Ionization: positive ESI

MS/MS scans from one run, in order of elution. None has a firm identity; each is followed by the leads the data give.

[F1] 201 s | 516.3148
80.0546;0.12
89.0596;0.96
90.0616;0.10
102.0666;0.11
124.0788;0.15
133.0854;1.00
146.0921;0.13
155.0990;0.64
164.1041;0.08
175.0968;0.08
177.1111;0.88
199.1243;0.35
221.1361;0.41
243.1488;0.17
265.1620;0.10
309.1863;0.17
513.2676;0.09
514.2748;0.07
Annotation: Tentative composition C26H46NO9+. This scan alone may not settle the call. Confidence 0.76.

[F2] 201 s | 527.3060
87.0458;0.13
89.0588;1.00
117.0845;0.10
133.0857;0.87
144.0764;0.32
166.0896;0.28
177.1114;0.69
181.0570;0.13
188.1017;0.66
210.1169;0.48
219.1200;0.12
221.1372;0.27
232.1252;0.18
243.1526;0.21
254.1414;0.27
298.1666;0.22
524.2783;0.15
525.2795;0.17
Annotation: Tentative composition C24H47O12+. This scan alone may not settle the call.

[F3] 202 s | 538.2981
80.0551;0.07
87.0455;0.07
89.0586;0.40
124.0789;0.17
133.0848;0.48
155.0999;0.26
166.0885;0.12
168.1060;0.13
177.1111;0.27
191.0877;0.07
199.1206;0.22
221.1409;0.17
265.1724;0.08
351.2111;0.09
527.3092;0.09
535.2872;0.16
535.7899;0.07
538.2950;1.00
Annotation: Tentative composition C26H45NNaO9+. Another ion of the same compound would help confirm this.

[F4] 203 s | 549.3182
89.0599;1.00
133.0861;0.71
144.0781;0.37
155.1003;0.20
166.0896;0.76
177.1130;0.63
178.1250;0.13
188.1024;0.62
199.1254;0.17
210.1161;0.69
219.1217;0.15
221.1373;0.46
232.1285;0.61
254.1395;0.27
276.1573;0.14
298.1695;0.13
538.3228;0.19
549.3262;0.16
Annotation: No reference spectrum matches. No confident formula. Fragments with one fitting formula: 89.0599 C4H9O2+. Commonly read as 89.0599 (polyethylene glycol unit), though other structures fit.

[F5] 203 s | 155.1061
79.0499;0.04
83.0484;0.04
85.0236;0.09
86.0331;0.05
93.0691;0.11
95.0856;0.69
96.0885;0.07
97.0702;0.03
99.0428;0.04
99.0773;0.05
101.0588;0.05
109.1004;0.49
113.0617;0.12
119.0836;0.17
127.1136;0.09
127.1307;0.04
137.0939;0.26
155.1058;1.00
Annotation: Ion C9H15O2+, likely [M+H]+ of C9H14O2; structure open. This scan alone may not settle the call. Confidence 0.90.
Chance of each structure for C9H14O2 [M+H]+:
- Octahydrocoumarin, trans-(-)-, O=C1CCC2CCCCC2O1 0.30
- 5-pent-1-enyloxolan-2-one, CCCC=CC1CCC(=O)O1 0.16
- 5-(3-methylbut-1-enyl)oxolan-2-one, CC(C)C=CC1CCC(=O)O1 0.04
- 5-(2,2-dimethylcyclopropyl)oxolan-2-one, CC1(C)CC1C1CCC(=O)O1 0.03
- none of these 0.47

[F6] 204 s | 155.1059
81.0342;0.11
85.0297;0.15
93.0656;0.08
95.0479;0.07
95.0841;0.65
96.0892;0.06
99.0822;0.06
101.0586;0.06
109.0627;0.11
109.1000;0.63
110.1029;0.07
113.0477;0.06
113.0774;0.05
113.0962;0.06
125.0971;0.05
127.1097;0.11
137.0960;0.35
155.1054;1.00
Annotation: Tentative composition C9H15O2+. This scan alone may not settle the call. Confidence 0.82.

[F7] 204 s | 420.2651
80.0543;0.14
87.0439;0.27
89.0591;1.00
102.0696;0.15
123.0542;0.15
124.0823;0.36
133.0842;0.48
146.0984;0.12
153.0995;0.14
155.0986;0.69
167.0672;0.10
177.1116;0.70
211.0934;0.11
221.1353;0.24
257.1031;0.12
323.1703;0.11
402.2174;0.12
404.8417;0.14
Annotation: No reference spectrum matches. No confident formula. Fragments with one fitting formula: 89.0591 C4H9O2+, 87.0439 C4H7O2+. Commonly read as 89.0591 (polyethylene glycol unit), though other structures fit.

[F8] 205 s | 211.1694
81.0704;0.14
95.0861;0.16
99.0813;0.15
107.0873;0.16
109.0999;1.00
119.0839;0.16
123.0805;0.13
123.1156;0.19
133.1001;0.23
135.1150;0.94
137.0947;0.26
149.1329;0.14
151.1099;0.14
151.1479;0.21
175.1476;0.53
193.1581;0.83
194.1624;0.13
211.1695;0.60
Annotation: Ion C13H23O2+, likely [M+H]+ of C13H22O2; structure open. This scan alone may not settle the call. Confidence 0.89.

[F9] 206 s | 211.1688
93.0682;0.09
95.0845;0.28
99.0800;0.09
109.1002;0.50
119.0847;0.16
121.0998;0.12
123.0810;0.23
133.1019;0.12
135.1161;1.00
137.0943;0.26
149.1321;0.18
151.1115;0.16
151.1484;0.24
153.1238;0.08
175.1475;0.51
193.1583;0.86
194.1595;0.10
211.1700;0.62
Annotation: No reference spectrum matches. Tentative formulas, best first: C13H23O2+ 0.94. If C13H23O2+: main product ions: 193.1583 C13H21O+, 175.1475 C13H19+, 149.1321 C11H17+, 135.1161 C10H15+, 109.1002 C8H13+, 95.0845 C7H11+. Precursor loses H2O to 193.1583, 2 H2O to 175.1475.

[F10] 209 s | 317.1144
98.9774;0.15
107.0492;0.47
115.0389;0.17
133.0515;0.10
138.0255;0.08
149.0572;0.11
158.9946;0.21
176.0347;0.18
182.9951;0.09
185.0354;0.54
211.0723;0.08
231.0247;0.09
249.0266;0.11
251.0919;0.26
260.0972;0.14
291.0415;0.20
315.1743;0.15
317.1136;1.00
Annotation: Tentative composition C19H18NaO3+. Another ion of the same compound would help confirm this.

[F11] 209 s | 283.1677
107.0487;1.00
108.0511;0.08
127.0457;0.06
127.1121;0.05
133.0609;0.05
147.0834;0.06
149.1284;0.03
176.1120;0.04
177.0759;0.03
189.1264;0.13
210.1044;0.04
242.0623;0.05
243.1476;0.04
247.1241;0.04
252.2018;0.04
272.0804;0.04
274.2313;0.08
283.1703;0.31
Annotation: Tentative composition C19H23O2+. This scan alone may not settle the call. Confidence 0.89.

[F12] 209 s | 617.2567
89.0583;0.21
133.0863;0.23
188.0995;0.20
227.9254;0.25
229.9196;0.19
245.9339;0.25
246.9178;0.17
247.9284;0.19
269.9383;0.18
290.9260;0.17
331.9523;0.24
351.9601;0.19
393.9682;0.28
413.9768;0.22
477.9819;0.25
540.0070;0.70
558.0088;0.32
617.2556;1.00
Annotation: Tentative composition C30H42NaO12+. This scan alone may not settle the call. Some main peaks are unassigned, so the spectrum may be mixed.

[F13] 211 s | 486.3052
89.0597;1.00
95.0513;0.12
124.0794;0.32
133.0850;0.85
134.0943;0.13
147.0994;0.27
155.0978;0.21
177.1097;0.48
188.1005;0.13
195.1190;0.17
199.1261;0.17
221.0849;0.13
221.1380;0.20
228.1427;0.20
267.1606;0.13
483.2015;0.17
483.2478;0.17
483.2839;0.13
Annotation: Fragment formulas: 221.1380 C10H21O5+, 133.0850 C6H13O3+, 89.0597 C4H9O2+. Tentative composition C25H44NO8+.

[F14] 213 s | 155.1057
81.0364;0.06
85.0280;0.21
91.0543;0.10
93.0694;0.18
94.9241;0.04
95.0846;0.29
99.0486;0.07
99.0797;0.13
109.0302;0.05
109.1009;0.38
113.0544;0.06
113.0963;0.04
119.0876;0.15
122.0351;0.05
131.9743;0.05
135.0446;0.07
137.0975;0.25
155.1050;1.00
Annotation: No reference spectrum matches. No confident formula. Precursor loses CH2O2 to 109.1009, C2H4O2 to 95.0846. Fragments with one fitting formula: 109.1009 C8H13+, 95.0846 C7H11+, 85.0280 C4H5O2+.

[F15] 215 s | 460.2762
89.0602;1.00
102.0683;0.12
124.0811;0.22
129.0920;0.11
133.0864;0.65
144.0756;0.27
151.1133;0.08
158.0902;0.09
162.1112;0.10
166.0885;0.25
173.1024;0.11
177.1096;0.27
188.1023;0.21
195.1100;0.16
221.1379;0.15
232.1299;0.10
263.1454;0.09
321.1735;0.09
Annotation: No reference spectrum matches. No confident formula. Fragments with one fitting formula: 173.1024 C6H13N4O2+, 144.0756 C5H10N3O2+.

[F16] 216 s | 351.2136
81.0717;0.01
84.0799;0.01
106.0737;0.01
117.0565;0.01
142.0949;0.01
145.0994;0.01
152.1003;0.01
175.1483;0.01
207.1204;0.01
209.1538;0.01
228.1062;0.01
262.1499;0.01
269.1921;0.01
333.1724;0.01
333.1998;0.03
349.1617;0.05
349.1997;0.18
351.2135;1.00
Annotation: Tentative composition C18H32NaO5+. This scan alone may not settle the call.

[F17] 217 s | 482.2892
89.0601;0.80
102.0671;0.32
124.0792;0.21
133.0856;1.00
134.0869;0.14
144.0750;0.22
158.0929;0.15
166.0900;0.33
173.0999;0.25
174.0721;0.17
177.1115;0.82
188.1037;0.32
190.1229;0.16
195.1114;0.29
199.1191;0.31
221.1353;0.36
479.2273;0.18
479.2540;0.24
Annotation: Tentative composition C29H40NO5+.

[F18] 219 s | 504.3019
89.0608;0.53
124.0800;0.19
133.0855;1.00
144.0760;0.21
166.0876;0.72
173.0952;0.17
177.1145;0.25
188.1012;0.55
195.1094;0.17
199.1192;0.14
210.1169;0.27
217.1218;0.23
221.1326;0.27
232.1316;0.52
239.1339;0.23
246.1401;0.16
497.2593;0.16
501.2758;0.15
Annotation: The ion is C21H46NO12+. This scan alone may not settle the call.

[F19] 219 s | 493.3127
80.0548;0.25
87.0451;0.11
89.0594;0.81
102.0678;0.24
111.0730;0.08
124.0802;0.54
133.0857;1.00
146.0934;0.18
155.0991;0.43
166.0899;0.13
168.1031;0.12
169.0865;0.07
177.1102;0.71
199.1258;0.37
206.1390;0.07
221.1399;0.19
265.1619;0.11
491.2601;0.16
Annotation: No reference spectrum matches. No confident formula. Fragments with one fitting formula: 133.0857 C6H13O3+, 89.0594 C4H9O2+. Commonly read as 133.0857 (polyethylene glycol unit), 89.0594 (polyethylene glycol unit), though other structures fit.

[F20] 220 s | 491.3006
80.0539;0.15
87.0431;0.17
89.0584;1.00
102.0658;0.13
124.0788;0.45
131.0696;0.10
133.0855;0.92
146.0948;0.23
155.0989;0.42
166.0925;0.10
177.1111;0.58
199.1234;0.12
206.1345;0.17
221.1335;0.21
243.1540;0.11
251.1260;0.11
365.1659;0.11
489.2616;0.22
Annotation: Tentative composition C28H43O7+. This scan alone may not settle the call. Confidence 0.89.

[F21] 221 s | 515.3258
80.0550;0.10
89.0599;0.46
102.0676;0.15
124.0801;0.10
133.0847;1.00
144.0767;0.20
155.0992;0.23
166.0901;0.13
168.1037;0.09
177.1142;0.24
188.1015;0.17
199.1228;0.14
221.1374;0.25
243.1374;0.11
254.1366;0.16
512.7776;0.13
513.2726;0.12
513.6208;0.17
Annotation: Tentative composition C23H48NO11+. The selected precursor is its M+1 isotope peak. Confidence 0.70.

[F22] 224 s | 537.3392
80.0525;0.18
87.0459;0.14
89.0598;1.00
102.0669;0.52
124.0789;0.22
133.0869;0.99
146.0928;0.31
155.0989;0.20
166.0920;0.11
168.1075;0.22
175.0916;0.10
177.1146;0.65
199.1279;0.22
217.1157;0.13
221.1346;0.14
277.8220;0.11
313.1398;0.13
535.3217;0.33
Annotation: Tentative composition C27H54O6PS+. This scan alone may not settle the call.

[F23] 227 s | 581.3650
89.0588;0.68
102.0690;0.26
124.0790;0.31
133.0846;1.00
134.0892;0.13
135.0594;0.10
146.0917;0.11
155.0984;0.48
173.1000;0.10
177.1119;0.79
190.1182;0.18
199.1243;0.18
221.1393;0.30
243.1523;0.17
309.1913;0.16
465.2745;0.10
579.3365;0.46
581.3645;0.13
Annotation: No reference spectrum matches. No confident formula. Fragments with one fitting formula: 146.0917 C5H12N3O2+, 89.0588 C4H9O2+. Commonly read as 89.0588 (polyethylene glycol unit), though other structures fit.

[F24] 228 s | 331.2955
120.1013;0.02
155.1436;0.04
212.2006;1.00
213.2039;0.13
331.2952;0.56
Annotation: [M]+ of C18H39N2O3; best candidate, uncertain: CCCCCCCCCC(=O)NCCC[N+](C)(C)CC(O)CO. Likely class: Fatty Acyls. Confidence 0.51.
Chance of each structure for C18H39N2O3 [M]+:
- CCCCCCCCCC(=O)NCCC[N+](C)(C)CC(O)CO 0.51
- none of these 0.49

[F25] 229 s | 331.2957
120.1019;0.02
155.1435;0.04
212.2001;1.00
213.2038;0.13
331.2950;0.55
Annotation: [M]+ of C18H39N2O3; best candidate, uncertain: CCCCCCCCCC(=O)NCCC[N+](C)(C)CC(O)CO. Confidence 0.51.
Chance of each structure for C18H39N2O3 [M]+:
- CCCCCCCCCC(=O)NCCC[N+](C)(C)CC(O)CO 0.51
- none of these 0.49
